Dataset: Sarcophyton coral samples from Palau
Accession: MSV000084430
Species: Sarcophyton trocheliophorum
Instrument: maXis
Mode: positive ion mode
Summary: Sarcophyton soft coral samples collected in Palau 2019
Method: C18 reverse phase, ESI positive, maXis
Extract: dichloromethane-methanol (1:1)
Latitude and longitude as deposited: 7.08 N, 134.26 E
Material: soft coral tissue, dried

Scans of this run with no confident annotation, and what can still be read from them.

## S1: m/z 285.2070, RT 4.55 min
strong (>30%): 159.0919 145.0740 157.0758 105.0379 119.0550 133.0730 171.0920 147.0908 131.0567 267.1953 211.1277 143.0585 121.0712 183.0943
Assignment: Mass differences fit H2O to 267.1953. By mass alone: 157.0758 C10H9N2+.

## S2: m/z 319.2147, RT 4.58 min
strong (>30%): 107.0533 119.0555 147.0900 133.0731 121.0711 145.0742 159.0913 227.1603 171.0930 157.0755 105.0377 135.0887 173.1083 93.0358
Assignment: By mass alone: 157.0755 C10H9N2+.

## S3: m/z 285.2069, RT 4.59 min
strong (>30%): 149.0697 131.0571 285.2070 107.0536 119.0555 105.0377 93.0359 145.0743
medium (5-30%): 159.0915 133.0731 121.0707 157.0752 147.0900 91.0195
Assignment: No annotation.

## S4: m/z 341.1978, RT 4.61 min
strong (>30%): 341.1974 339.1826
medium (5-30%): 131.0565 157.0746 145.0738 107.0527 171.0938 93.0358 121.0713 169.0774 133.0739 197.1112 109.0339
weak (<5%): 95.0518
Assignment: Best ion formula, uncertain: C18H29O6+. Possibly formed in the source.

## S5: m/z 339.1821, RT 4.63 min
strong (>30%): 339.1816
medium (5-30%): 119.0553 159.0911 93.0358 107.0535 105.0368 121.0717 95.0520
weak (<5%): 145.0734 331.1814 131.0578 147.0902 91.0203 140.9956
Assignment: Best ion formula, uncertain: C19H23N4O2+. This scan alone may not settle the call.

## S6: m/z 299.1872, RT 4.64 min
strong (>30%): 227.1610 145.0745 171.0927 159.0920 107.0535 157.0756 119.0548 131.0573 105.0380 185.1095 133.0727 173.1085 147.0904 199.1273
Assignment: By mass alone: 157.0756 C10H9N2+.

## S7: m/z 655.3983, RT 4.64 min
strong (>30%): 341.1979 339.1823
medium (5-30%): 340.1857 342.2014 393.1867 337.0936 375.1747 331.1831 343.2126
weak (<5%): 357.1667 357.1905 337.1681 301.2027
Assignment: Best ion formula, uncertain: C40H56NaO6+.

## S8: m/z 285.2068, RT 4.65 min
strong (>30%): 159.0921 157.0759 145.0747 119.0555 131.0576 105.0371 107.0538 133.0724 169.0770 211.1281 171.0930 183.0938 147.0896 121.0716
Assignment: By mass alone: 157.0759 C10H9N2+.
